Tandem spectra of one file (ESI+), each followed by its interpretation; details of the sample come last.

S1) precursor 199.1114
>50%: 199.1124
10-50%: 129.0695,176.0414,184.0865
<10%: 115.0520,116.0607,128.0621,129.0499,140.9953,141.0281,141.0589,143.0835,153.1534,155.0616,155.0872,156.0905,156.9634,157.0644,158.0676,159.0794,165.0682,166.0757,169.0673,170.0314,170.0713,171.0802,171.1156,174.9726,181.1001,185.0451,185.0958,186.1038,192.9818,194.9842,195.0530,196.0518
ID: The ion is C14H15O+. Elutes at 521 s.

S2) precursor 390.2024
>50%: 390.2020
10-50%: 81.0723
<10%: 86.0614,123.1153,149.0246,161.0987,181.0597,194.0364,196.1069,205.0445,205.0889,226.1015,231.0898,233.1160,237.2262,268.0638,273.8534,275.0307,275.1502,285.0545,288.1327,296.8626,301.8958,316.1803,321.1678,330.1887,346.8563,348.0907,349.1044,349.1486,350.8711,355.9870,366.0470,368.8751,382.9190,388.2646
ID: The ion is C23H29NNaO3+. Another ion of the same compound would help confirm this. Elutes at 512 s.

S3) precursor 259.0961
>50%: 259.0960 [C15H15O4+ (precursor)]
10-50%: 205.0509 [C11H9O4+ loss of C4H6],229.0489 [C13H9O4+ loss of C2H6]
<10%: 144.0548,161.0591 [C10H9O2+ loss of C5H6O2],162.0096,173.0636,175.0426,177.0533 [C10H9O3+ loss of C5H6O],183.0806 [C13H11O+ loss of C2H4O3],185.0555,187.0706,189.0519,200.0357,201.0494,203.0342 [C11H7O4+ loss of C4H8],213.0541 [C13H9O3+ loss of C2H6O],214.0970,214.1270,215.0717 [C13H11O3+ loss of C2H4O],216.0788,217.0517,217.0973,226.9957,227.0696 [C14H11O3+ loss of CH4O],228.0763,230.0506,231.0627 [C13H11O4+ loss of C2H4],231.1024 [C14H15O3+ loss of CO],234.9499,235.9379,242.0319,243.0630 [C14H11O4+ loss of CH4],243.0861,244.0707,252.9436
ID: Likely formula C15H14O4 ([M+H]+, ion C15H15O4+). Elutes at 523 s.
Ranked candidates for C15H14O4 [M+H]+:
- Xanthoxyletin, COc1c2c(cc3oc(=O)ccc13)OC(C)(C)C=C2 (0.24)
- 5-Methoxyseselin, COc1cc2c(c3oc(=O)ccc13)C=CC(C)(C)O2 (0.07)
- not listed (0.69)

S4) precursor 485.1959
>50%: 189.0546 [C11H9O3+],485.1970 [C30H29O6+ (precursor)]
10-50%: 190.0570,203.0701 [C12H11O3+],283.1321 [C18H19O3+],309.1491 [C20H21O3+],363.0885 [C21H15O6+],377.1054
<10%: 131.0496 [C9H7O+],159.0458,160.0495,173.0594,175.0400,187.0435,188.0455,195.0781,199.1109,204.0710,215.0695 [C13H11O3+],218.0924,227.0702,229.0849 [C14H13O3+],241.0837,243.1028 [C15H15O3+],244.1074,255.1051,269.1186,284.1401,310.1507,364.0839,378.0992,389.1022 [C23H17O6+ loss of C7H12],391.1124,429.1300,482.2749,483.2731
ID: Likely formula C30H28O6 ([M+H]+, ion C30H29O6+). Class: Coumarins and derivatives. Elutes at 505 s.

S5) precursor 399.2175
>50%: 381.2071 [C24H29O4+ loss of H2O],399.2170 [C24H31O5+ (precursor)]
10-50%: 255.1020 [C16H15O3+],297.1470 [C19H21O3+],313.1438 [C19H21O4+ loss of C5H10O],325.1370,339.1634,353.2058,382.2133,383.2102
<10%: 123.1110,141.0216,230.0925,233.0437 [C12H9O5+],259.1012,266.1497,269.0261,275.0711,283.0865,289.0187,295.1313 [C19H19O3+],309.9588,311.9134,314.1952,328.6655,329.8868,339.8667,340.1587,354.2148,360.2974,360.7046,365.0692,371.0998,373.1068,381.3007,386.7210
ID: Tentative composition C24H31O5+. Elutes at 511 s.

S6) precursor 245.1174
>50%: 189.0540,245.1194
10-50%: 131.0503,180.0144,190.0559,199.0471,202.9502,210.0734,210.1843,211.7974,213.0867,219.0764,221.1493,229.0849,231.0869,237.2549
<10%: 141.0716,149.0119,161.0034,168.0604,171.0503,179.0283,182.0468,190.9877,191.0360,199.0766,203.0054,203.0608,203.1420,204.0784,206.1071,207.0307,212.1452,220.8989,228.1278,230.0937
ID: Neutral losses: C2H6O to 199.0766, C4H8 to 189.0540. Elutes at 517 s.

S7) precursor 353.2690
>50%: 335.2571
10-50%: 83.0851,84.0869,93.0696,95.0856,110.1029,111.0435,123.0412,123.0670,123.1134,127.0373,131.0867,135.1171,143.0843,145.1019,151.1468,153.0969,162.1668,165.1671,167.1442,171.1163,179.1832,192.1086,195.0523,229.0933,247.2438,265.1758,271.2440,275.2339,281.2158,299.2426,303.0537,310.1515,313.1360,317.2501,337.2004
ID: Tentative composition C21H37O4+. Elutes at 520 s.

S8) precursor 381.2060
>50%: 313.1427 [C19H21O4+ loss of C5H8]
10-50%: 215.0330 [C12H7O4+],257.0805 [C15H13O4+],271.0957 [C16H15O4+],314.1457,379.2599
<10%: 187.0424,201.0584,215.0678,217.1184,218.1232,229.0548,229.0873,239.0684,258.0866,259.0966 [C15H15O4+],379.2076,381.2063 [C24H29O4+ (precursor)]
ID: Likely formula C24H28O4 ([M+H]+, ion C24H29O4+). Class: Coumarins and derivatives. Elutes at 523 s.
Ranked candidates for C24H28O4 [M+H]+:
- Ponfolin, C=CC(C)(C)Oc1c2c(c(C(C)(C)C=C)c3oc(=O)ccc13)OC(C)(C)C=C2 (0.48)
- Clausarin, C=CC(C)(C)c1cc2c(O)c3c(c(C(C)(C)C=C)c2oc1=O)OC(C)(C)C=C3 (0.06)
- not listed (0.46)

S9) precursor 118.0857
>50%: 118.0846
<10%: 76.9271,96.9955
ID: Tentative composition C5H12NO2+. Elutes at 509 s.

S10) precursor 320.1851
>50%: 134.0592 [C8H8NO+],218.1163 [C13H16NO2+]
10-50%: 135.0608,169.1210 [C10H17O2+],219.1238
<10%: 85.0641,116.0483 [C8H6N+],135.1077,142.0690,170.1284,171.1183,175.1321,233.1155,241.9429,251.1077,263.1359,268.0381,281.0747,295.1750,297.1817,299.0952,305.0837,306.6993,316.1616,320.1848 [C18H26NO4+ (precursor)]
ID: Tentative composition C18H26NO4+. Elutes at 514 s.

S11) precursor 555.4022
>50%: 555.4053 [C35H55O5+ (precursor)]
10-50%: 133.1025,135.1168 [C10H15+],201.1630 [C15H21+],258.0735,286.0718,295.2419 [C22H31+],310.1047,338.1009,339.1056,363.2692 [C26H35O+],381.2766 [C26H37O2+],382.2848,435.3260 [C30H43O2+],453.3365 [C30H45O3+],454.3447,483.3481 [C31H47O4+ loss of C4H8O],484.3518,537.3906 [C35H53O4+ loss of H2O],553.2388
<10%: 121.1011 [C9H13+],137.1315 [C10H17+],145.0996 [C11H13+],159.1182,161.1290,175.1472 [C13H19+],187.1472 [C14H19+],245.1528 [C16H21O2+],251.1751,252.1721,313.1432 [C19H21O4+],364.2683,415.3164 [C27H43O3+],465.3314 [C31H45O3+ loss of C4H10O2],537.2319,538.4042
ID: The ion is C35H55O5+. Elutes at 524 s.

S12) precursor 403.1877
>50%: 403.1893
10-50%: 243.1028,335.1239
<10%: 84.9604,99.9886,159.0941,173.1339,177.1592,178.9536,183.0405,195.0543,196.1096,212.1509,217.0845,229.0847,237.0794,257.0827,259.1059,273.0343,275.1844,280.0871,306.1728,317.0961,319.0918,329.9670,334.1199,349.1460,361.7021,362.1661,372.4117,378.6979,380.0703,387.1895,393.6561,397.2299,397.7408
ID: Tentative composition C24H28NaO4+. Another ion of the same compound would help confirm this. Elutes at 522 s.

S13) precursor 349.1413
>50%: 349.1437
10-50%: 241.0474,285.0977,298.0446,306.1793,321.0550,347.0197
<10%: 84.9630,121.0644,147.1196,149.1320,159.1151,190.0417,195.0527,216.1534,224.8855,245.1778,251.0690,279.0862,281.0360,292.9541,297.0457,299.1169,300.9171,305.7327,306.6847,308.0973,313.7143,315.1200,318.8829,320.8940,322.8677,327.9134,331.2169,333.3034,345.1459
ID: Tentative composition C20H22NaO4+. Another ion of the same compound would help confirm this. Elutes at 517 s.

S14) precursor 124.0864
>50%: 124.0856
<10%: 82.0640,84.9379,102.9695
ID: Tentative composition C6H10N3+. A better scan would help confirm this. Elutes at 510 s.

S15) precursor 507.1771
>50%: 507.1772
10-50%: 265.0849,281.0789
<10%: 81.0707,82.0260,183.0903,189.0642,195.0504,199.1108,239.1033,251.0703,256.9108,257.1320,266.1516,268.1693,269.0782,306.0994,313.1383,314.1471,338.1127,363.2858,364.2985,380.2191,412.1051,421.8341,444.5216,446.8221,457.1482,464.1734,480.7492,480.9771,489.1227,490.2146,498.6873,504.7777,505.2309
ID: Tentative composition C30H28NaO6+. A better scan would help confirm this. Elutes at 509 s.

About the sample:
Organism: Citrus sinensis
Acquired on: maXis 4G
Preparation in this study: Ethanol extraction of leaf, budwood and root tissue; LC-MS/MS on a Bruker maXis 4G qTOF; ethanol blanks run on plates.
Strain: Valencia scion
Disease rating: 5
Setting: orchard grove
Extract: ethanol
Genotype: rootstock Swingle
Health: Sick
Material: Roots
Project: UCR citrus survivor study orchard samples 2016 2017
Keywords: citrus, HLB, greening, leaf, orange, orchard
